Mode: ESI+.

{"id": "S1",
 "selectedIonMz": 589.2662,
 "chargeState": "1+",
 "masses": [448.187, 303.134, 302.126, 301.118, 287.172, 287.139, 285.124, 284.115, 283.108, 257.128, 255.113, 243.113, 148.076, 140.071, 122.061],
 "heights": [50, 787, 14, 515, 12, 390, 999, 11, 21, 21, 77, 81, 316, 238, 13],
 "label": ["C25H26N3O5+", "C16H19N2O4+", "", "C16H17N2O4+", "", "C16H19N2O3+", "C16H17N2O3+", "", "", "", "C15H15N2O2+", "C14H15N2O2+", "C9H10NO+", "C7H10NO2+", ""]}
Assignment: Likely formula C32H36N4O7 ([M+H]+, ion C32H37N4O7+). Likely class: Tetrapyrroles and derivatives. Confidence 0.89. Elutes at 280 s.

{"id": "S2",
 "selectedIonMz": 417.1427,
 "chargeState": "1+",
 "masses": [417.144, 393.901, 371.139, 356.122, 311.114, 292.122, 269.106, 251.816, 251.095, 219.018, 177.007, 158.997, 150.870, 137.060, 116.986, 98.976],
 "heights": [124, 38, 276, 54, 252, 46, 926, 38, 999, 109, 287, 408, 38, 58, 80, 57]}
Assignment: Reads as metal adduct ion. Confidence 0.65. Elutes at 256 s.

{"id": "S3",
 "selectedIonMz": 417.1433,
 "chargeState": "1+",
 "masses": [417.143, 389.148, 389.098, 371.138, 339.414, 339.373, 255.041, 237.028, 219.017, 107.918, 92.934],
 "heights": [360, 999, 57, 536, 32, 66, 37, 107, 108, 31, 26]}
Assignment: Ranked ion formulas (unconfirmed): C17H26N2O8P+, score 0.10. Neutral losses: CO to 389.148, CH2O2 to 371.138. Elutes at 272 s.

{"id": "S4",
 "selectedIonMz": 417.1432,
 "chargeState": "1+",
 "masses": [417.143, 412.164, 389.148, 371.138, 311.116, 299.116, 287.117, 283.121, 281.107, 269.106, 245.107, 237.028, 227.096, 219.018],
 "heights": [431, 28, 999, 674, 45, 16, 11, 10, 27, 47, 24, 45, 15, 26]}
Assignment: Ranked ion formulas (unconfirmed): C16H25N4O7S+, score 0.12. Neutral losses: CO to 389.148, CH2O2 to 371.138. Elutes at 286 s.

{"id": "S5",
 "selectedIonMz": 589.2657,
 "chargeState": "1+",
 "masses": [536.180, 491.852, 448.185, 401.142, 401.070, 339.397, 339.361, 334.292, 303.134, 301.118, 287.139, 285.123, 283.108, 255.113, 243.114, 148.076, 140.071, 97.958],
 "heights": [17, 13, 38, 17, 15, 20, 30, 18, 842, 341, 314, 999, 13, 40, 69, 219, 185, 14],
 "label": ["", "", "", "", "", "", "", "", "C16H19N2O4+", "C16H17N2O4+", "C16H19N2O3+", "C16H17N2O3+", "", "", "C14H15N2O2+", "C9H10NO+", "C7H10NO2+", ""]}
Assignment: Likely formula C32H36N4O7 ([M+H]+, ion C32H37N4O7+). Likely class: Tetrapyrroles and derivatives. Confidence 0.89. Elutes at 288 s.

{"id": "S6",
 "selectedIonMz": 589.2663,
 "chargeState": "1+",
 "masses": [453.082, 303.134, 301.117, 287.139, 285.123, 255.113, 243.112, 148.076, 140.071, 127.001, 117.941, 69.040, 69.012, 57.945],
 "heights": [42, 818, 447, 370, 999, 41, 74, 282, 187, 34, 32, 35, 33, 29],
 "label": ["", "C16H19N2O4+", "", "C16H19N2O3+", "C16H17N2O3+", "C15H15N2O2+", "", "C9H10NO+", "C7H10NO2+", "", "", "", "", ""]}
Assignment: Likely formula C32H36N4O7 ([M+H]+, ion C32H37N4O7+). Likely class: Tetrapyrroles and derivatives. Confidence 0.89. Elutes at 281 s.

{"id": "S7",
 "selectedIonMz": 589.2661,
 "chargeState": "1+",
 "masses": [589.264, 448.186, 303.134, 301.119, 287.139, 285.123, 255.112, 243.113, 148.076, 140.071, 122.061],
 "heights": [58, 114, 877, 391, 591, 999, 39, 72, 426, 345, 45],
 "label": ["precursor", "C25H26N3O5+", "C16H19N2O4+", "C16H17N2O4+", "C16H19N2O3+", "C16H17N2O3+", "", "C14H15N2O2+", "C9H10NO+", "C7H10NO2+", "C7H8NO+"]}
Assignment: Likely formula C32H36N4O7 ([M+H]+, ion C32H37N4O7+). Likely class: Tetrapyrroles and derivatives. Confidence 0.89. Elutes at 279 s.

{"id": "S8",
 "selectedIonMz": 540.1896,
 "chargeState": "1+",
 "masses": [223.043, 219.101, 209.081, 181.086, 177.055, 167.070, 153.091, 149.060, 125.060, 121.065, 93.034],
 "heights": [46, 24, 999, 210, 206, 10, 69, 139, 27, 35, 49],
 "label": ["C11H11O3S+", "", "C11H13O4+", "C10H13O3+", "C10H9O3+", "", "C9H13O2+", "C9H9O2+", "", "", "C6H5O+"]}
Assignment: Ion formula probably C25H34NO10S+. This ion alone may not settle the call. Confidence 0.78. Elutes at 254 s.

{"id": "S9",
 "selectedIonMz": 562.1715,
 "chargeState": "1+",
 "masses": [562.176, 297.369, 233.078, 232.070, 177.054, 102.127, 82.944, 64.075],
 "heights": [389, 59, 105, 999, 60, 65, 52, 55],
 "label": ["precursor", "", "C11H14NaO4+", "C11H13NaO4+•", "C10H9O3+", "C6H16N+", "", ""]}
Assignment: Likely formula C25H33NO10S ([M+Na]+, ion C25H33NNaO10S+). Confidence 0.78. Elutes at 254 s.
Chance of each structure for C25H33NO10S [M+Na]+: COc1cc(C(SCC(N)C(=O)O)C(CO)Oc2c(OC)cc(C=CCO)cc2OC)cc(OC)c1O (in silico): 15% | other: 85%

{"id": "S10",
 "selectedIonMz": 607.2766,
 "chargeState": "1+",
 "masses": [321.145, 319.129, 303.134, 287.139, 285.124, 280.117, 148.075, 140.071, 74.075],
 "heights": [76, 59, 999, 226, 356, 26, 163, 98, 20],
 "label": ["C16H21N2O5+", "C16H19N2O5+", "C16H19N2O4+", "C16H19N2O3+", "C16H17N2O3+", "", "C9H10NO+", "C7H10NO2+", ""]}
Assignment: Ion formula probably C32H39N4O8+. Confidence 0.51. Elutes at 266 s.

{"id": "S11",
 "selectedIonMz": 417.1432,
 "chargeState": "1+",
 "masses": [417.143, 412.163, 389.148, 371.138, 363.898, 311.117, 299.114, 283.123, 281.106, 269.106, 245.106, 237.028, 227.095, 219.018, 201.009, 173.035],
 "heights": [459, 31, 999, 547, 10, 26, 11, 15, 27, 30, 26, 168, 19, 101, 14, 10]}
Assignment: Neutral losses: CO to 389.148, CH2O2 to 371.138. Elutes at 271 s.

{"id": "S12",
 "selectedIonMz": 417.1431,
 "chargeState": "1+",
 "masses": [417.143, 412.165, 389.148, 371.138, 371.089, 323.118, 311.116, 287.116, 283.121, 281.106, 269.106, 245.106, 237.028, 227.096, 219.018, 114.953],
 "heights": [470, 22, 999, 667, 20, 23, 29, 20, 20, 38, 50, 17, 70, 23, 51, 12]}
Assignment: Neutral losses: CO to 389.148, CH2O2 to 371.138. Elutes at 284 s.

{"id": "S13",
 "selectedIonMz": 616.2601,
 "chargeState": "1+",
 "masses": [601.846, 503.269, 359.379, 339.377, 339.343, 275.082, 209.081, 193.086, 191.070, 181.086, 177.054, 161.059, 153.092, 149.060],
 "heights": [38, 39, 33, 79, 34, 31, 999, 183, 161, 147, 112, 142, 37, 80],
 "label": ["", "", "", "", "", "", "C11H13O4+", "C11H13O3+", "C11H11O3+", "C10H13O3+", "C10H9O3+", "C10H9O2+", "", "C9H9O2+"]}
Assignment: Tentatively COc1cc(C=CCO)cc(OC)c1OC(CO)C(O)c1cc(OC)c(OC2OC(CO)C(O)C(O)C2O)c(OC)c1 or a related isomer (C28H38O14, [M+NH4]+). Likely class: Lignan glycosides. Confidence 0.52. Elutes at 251 s.
Chance of each structure for C28H38O14 [M+NH4]+: COc1cc(C=CCO)cc(OC)c1OC(CO)C(O)c1cc(OC)c(OC2OC(CO)C(O)C(O)C2O)c(OC)c1: 11% | COc1cc(C(O)C(COC2OC(CO)C(O)C(O)C2O)Oc2c(OC)cc(C=CCO)cc2OC)cc(OC)c1O: 9% | COc1cc(C(O)C(CO)Oc2c(OC)cc(C=CCOC3OC(CO)C(O)C(O)C3O)cc2OC)cc(OC)c1O: 4% | COc1cc(C(O)C(COC2C(O)OC(CO)C(O)C2O)Oc2c(OC)cc(C=CCO)cc2OC)cc(OC)c1O: 3% | other: 73%

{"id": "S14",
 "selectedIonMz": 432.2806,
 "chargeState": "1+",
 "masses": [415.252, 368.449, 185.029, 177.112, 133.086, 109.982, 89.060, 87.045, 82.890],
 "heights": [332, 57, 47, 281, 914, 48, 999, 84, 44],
 "label": ["", "", "C4H9O8+", "C8H17O4+", "C6H13O3+", "", "C4H9O2+", "C4H7O2+", ""]}
Assignment: Likely Nonaethylene glycol, OCCOCCOCCOCCOCCOCCOCCOCCOCCO (C18H38O10, [M+NH4]+). Likely class: Organooxygen compounds. Confidence 0.87. Elutes at 235 s.
Chance of each structure for C18H38O10 [M+NH4]+: Nonaethylene glycol, OCCOCCOCCOCCOCCOCCOCCOCCOCCO: 87% | other: 13%

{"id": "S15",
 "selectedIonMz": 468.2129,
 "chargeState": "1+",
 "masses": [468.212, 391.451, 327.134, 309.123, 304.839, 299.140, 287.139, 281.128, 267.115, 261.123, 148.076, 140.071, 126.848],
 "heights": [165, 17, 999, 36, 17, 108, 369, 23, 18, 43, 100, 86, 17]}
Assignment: Ranked ion formulas (unconfirmed): C25H30N3O6+, score 0.90. Top candidate: [M+H]+ of C25H29N3O6. Under C25H30N3O6+: assigned ions: 327.134 C18H19N2O4+, 299.140 C17H19N2O3+, 287.139 C16H19N2O3+, 261.123 C14H17N2O3+, 148.076 C9H10NO+, 140.071 C7H10NO2+. Elutes at 275 s.

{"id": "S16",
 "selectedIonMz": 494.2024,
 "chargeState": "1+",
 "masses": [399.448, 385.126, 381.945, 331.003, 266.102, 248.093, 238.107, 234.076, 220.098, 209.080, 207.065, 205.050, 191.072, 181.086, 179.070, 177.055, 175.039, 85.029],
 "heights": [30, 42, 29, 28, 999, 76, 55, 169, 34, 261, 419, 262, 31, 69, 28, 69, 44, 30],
 "label": ["", "", "", "", "C13H16NO5+", "", "C12H16NO4+", "C12H12NO4+", "", "C11H13O4+", "C11H11O4+", "C11H9O4+", "", "C10H13O3+", "", "C10H9O3+", "C10H7O3+", ""]}
Assignment: Ion formula probably C24H32NO10+. Confidence 0.51. Elutes at 266 s.

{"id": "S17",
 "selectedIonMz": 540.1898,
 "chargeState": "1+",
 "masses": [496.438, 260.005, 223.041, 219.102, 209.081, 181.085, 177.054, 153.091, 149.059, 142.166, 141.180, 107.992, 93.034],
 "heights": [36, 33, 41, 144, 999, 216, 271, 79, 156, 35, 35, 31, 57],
 "label": ["", "", "", "C13H15O3+", "C11H13O4+", "C10H13O3+", "C10H9O3+", "C9H13O2+", "C9H9O2+", "", "", "", "C6H5O+"]}
Assignment: Ion formula probably C25H34NO10S+. This ion alone may not settle the call. Confidence 0.78. Elutes at 255 s.

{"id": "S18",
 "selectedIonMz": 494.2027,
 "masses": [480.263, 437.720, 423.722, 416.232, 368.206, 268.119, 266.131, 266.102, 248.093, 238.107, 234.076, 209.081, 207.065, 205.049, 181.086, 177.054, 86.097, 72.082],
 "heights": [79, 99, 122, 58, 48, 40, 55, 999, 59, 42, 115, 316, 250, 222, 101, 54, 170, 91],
 "label": ["", "", "", "", "", "C13H18NO5+", "", "C13H16NO5+", "", "C12H16NO4+", "C12H12NO4+", "C11H13O4+", "C11H11O4+", "C11H9O4+", "C10H13O3+", "C10H9O3+", "C5H12N+", "C4H10N+"]}
Assignment: Ion formula probably C24H32NO10+. Confidence 0.51. Elutes at 231 s.

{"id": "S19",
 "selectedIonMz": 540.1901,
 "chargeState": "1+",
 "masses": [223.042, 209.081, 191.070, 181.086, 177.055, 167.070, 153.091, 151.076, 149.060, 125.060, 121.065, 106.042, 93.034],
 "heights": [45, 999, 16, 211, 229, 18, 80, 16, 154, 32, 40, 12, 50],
 "label": ["C11H11O3S+", "C11H13O4+", "", "C10H13O3+", "C10H9O3+", "", "C9H13O2+", "", "C9H9O2+", "", "", "", "C6H5O+"]}
Assignment: Ion formula probably C25H34NO10S+. This ion alone may not settle the call. Confidence 0.78. Elutes at 252 s.

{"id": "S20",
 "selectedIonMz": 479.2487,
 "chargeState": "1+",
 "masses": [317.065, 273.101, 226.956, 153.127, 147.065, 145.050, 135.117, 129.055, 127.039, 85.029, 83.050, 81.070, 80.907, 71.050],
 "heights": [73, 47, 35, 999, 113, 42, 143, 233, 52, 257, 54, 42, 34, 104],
 "label": ["", "", "", "C10H17O+", "C6H11O4+", "C6H9O4+", "C10H15+", "C6H9O3+", "C6H7O3+", "C4H5O2+", "C5H7O+", "C6H9+", "", "C4H7O+"]}
Assignment: Likely formula C22H38O11 ([M+H]+, ion C22H39O11+). Confidence 0.71. Elutes at 276 s.

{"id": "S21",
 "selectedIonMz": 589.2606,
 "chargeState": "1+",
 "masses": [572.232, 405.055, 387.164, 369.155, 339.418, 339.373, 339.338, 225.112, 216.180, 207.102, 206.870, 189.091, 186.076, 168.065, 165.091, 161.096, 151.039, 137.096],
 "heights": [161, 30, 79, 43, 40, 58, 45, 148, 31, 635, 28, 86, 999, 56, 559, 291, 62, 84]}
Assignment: By mass alone: 168.065 C8H10NO3+, 151.039 C8H7O3+, 137.096 C9H13O+. Elutes at 262 s.

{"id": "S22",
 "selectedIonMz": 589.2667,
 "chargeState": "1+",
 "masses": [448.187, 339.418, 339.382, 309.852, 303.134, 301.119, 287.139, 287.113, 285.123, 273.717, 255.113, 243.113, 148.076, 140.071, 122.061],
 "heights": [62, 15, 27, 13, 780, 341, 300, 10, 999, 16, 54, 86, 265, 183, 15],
 "label": ["C25H26N3O5+", "", "", "", "C16H19N2O4+", "C16H17N2O4+", "C16H19N2O3+", "", "C16H17N2O3+", "", "C15H15N2O2+", "C14H15N2O2+", "C9H10NO+", "C7H10NO2+", ""]}
Assignment: Likely formula C32H36N4O7 ([M+H]+, ion C32H37N4O7+). Likely class: Tetrapyrroles and derivatives. Confidence 0.89. Elutes at 288 s.

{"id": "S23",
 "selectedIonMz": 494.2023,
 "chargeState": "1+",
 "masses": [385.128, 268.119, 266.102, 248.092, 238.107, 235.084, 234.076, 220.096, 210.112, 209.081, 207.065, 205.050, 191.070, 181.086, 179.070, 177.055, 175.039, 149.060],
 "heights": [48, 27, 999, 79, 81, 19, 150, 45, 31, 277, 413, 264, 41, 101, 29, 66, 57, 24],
 "label": ["C21H21O7+", "", "C13H16NO5+", "C13H14NO4+", "C12H16NO4+", "", "C12H12NO4+", "C12H14NO3+", "", "C11H13O4+", "C11H11O4+", "C11H9O4+", "C11H11O3+", "C10H13O3+", "", "C10H9O3+", "C10H7O3+", ""]}
Assignment: Ion formula probably C24H32NO10+. Confidence 0.51. Elutes at 265 s.

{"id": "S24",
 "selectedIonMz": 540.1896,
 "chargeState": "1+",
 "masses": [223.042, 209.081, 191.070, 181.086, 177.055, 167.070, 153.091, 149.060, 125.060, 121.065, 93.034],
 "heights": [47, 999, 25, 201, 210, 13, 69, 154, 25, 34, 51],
 "label": ["C11H11O3S+", "C11H13O4+", "", "C10H13O3+", "C10H9O3+", "", "C9H13O2+", "C9H9O2+", "", "", "C6H5O+"]}
Assignment: Ion formula probably C25H34NO10S+. This ion alone may not settle the call. Confidence 0.78. Elutes at 253 s.

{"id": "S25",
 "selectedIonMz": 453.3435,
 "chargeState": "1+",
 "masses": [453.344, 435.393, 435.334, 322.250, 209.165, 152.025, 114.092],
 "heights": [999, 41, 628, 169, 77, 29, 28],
 "label": ["precursor", "", "C24H43N4O3+", "", "C12H21N2O+", "", "C6H12NO+"]}
Assignment: Likely formula C24H44N4O4 ([M+H]+, ion C24H45N4O4+). Confidence 0.88. Elutes at 260 s.
Chance of each structure for C24H44N4O4 [M+H]+: O=C1CCCCCNC(=O)CCCCCNC(=O)CCCCCNC(=O)CCCCCN1: 30% | CC1CCCC(=O)NCCCCCC(=O)NCCCCCC(=O)NCCCCCC(=O)N1 (in silico): 7% | other: 63%

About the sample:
Source: Bauhinia tomentosa
Mass spectrometer: Orbitrap Fusion
Preparation in this study: Methanolic extracts of plant tissue analysed on an Orbitrap Fusion mass spectrometer.
Method: Orbitrap Fusion
Extract: methanol
Material: seed
Title: Moroidin producing plant extracts
Tags: moroidin
